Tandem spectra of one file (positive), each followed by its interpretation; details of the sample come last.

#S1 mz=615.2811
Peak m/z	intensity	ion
129.1030	15	C6H13N2O+
150.0519	7	C3H8N3O4+
181.0964	10	C9H13N2O2+
199.1074	6	C9H15N2O3+
209.0897	5
240.1359	9
247.1117	100
248.1137	14
249.1071	6
351.1621	8
365.1070	11
369.1761	14	C16H25N4O6+
466.2299	8
539.9979	6
615.2763	22	C26H43N6O9S+ (precursor)
ID: Likely formula C26H42N6O9S ([M+H]+, ion C26H43N6O9S+). Likely class: Polypeptides. It comes off at 92 s.
Candidates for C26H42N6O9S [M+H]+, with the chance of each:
  CSCCC(NC(=O)C1CCCN1C(=O)C(CCC(=O)O)NC(=O)C(CCCCN)NC(=O)C1CCC(=O)N1)C(=O)O (in silico): 0.23
  something else: 0.77

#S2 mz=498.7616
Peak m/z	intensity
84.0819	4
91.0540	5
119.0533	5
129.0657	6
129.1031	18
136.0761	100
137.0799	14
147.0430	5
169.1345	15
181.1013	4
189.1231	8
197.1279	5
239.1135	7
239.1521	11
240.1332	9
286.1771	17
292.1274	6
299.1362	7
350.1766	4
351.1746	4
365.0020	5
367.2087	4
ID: Fragments with one fitting formula: 169.1345 C9H17N2O+, 136.0761 C8H10NO+, 129.1031 C6H13N2O+, 129.0657 C5H9N2O2+, 91.0540 C7H7+. It comes off at 140 s.

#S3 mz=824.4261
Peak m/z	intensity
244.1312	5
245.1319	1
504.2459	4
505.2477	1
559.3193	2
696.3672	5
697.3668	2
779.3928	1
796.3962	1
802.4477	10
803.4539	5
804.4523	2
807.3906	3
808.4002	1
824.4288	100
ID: Ion formula C38H59N9NaO10+; adduct and structure open. Another ion of the same compound would help confirm this. It comes off at 169 s.

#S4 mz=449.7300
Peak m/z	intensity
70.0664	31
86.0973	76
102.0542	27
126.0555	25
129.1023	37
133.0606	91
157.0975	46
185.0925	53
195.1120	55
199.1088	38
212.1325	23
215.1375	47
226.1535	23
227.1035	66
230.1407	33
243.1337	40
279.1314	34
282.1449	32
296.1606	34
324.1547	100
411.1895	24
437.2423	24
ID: Fragments with one fitting formula: 126.0555 C6H8NO2+, 102.0542 C4H8NO2+, 86.0973 C5H12N+. It comes off at 205 s.

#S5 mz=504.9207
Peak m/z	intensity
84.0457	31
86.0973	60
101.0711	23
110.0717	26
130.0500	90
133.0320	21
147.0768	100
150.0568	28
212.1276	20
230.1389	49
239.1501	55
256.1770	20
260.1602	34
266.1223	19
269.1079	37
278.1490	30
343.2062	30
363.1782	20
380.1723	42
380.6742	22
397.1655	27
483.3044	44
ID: Fragments with one fitting formula: 130.0500 C5H8NO3+, 101.0711 C4H9N2O+, 86.0973 C5H12N+. It comes off at 216 s.

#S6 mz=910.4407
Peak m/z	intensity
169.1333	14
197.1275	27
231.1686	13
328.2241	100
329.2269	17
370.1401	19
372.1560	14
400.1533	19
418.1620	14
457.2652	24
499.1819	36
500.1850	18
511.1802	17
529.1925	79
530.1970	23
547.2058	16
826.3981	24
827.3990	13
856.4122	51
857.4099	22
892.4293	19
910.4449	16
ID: Neutral losses: H2O to 892.4293, 3 H2O to 856.4122. It comes off at 225 s.

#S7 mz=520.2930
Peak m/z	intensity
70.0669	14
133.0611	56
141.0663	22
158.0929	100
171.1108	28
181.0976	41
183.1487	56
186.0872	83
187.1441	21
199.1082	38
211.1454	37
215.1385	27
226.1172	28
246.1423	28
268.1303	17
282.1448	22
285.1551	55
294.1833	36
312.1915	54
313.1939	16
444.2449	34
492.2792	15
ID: No annotation. It comes off at 230 s.

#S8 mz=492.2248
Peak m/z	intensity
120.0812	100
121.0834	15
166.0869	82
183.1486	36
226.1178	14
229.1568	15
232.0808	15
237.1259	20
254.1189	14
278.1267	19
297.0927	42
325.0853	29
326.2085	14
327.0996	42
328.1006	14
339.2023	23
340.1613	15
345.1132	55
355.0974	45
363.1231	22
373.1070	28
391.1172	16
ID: Fragments with one fitting formula: 120.0812 C8H10N+. It comes off at 249 s.

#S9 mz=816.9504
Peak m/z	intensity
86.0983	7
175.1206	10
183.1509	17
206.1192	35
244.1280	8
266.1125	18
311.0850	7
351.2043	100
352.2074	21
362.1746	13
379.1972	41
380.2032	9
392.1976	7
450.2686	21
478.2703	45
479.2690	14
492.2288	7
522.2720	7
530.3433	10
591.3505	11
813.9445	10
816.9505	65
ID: No confident match or formula. It comes off at 260 s.

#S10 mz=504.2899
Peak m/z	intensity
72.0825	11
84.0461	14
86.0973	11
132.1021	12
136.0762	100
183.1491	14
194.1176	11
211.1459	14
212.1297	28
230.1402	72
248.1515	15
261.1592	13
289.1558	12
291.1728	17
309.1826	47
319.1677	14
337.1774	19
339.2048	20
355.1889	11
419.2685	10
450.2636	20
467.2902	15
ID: Fragments with one fitting formula: 136.0762 C8H10NO+, 86.0973 C5H12N+. It comes off at 263 s.

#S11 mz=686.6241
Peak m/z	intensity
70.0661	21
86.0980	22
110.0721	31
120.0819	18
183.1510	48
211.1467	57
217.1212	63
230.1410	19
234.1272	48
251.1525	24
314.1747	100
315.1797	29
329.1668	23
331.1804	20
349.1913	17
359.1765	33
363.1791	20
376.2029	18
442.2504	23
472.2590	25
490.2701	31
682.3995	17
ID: Fragments with one fitting formula: 70.0661 C4H8N+. It comes off at 280 s.

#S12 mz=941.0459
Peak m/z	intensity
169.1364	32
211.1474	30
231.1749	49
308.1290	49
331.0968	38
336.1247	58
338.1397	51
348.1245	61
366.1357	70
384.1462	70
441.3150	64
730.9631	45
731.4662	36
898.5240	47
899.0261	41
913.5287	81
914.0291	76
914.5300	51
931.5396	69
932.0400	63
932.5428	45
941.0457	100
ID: Unknown. It comes off at 286 s.

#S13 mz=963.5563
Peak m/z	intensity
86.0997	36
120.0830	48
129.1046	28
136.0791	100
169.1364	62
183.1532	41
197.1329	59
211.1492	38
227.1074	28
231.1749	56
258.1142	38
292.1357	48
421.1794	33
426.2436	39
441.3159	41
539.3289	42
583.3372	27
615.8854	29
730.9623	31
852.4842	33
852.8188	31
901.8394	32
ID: Unknown. It comes off at 308 s.

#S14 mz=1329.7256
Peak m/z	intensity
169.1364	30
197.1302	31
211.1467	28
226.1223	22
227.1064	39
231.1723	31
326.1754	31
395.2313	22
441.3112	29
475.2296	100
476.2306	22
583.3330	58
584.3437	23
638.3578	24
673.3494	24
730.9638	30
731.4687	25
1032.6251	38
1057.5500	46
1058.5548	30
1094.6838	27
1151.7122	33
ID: Not annotated. It comes off at 321 s.

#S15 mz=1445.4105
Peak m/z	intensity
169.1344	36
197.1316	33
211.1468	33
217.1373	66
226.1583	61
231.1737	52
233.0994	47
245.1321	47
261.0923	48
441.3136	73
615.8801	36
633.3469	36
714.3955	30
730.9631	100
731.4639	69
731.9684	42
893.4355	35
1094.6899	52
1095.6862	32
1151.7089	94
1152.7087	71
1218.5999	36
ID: Fragments with one fitting formula: 169.1344 C9H17N2O+. It comes off at 322 s.

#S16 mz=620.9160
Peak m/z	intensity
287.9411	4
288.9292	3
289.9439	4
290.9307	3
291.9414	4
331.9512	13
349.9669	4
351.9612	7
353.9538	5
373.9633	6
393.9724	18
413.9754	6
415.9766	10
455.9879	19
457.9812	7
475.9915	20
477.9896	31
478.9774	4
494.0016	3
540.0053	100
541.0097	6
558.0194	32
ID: Likely inorganic or metal-containing ion. It comes off at 572 s.

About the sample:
Source given for the study: food metagenome
MS platform: maXis
Study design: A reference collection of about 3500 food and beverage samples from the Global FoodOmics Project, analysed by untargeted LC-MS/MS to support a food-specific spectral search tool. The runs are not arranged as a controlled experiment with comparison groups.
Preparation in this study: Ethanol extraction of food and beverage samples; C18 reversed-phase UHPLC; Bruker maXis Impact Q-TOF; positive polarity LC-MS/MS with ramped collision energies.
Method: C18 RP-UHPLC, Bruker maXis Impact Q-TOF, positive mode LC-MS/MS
Material: food and beverage
Extract: ethanol
Title: Global Foodomics dataset 3500
